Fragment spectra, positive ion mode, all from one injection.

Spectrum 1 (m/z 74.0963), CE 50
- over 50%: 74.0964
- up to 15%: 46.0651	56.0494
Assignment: The ion is C4H12N+. Class: Organonitrogen compounds. May be an in-source fragment. Confidence 1.00. Elutes at 7.8 min.
Assigned peaks: 74.0964 precursor; 46.0651 C2H8N+ (C2H4 lost)

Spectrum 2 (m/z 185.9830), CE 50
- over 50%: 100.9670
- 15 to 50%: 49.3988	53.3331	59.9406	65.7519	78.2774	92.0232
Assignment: Likely inorganic or metal-containing ion. A better scan would help confirm this. Confidence 0.78. Elutes at 7.8 min.

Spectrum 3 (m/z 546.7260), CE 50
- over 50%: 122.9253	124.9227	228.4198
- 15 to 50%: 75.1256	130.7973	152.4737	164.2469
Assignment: Likely inorganic or metal-containing ion. A better scan would help confirm this. Confidence 0.78. Elutes at 7.8 min.

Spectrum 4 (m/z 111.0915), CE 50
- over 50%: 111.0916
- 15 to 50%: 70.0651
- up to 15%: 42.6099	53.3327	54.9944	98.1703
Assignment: The ion is C6H11N2+. A better scan would help confirm this. Confidence 0.97. Elutes at 7.8 min.
Assigned peaks: 111.0916 precursor; 70.0651 C4H8N+ (C2H3N lost)

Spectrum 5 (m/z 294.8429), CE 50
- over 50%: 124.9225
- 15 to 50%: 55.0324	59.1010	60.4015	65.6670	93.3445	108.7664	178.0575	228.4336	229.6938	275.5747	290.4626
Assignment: Likely inorganic or metal-containing ion. A better scan would help confirm this. Confidence 0.78. Elutes at 7.8 min.

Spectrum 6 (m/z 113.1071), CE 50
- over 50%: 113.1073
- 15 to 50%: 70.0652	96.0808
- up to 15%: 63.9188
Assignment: Ion C6H13N2+, likely [M+H]+ of C6H12N2; structure open. Confidence 0.74. Elutes at 7.8 min.
Assigned peaks: 113.1073 precursor; 96.0808 C6H10N+ (NH3 lost); 70.0652 C4H8N+ (C2H5N lost)

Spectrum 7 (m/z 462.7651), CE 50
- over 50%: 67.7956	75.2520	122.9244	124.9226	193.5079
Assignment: Likely inorganic or metal-containing ion. A better scan would help confirm this. Confidence 0.78. Elutes at 7.8 min.

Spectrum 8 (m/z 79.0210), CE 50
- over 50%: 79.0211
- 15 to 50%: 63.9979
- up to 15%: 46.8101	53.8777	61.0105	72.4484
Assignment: Best structure, with high confidence: Dimethyl sulfoxide, C[S+](C)[O-] (C2H6OS, [M+H]+). Confidence 0.90. Elutes at 7.8 min.
Assigned peaks: 79.0211 precursor; 61.0105 C2H5S+ (H2O lost)
Candidates for C2H6OS [M+H]+, with the chance of each: Dimethyl sulfoxide, C[S+](C)[O-] (90%); not listed (10%)

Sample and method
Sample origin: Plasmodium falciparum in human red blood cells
Mass spectrometer: Thermo Orbitrap Exploris 240
Dose: 41 µM
Material: red blood cells
Health: infected
Strain: PfD7-GFP
Time: 12 h
Sample: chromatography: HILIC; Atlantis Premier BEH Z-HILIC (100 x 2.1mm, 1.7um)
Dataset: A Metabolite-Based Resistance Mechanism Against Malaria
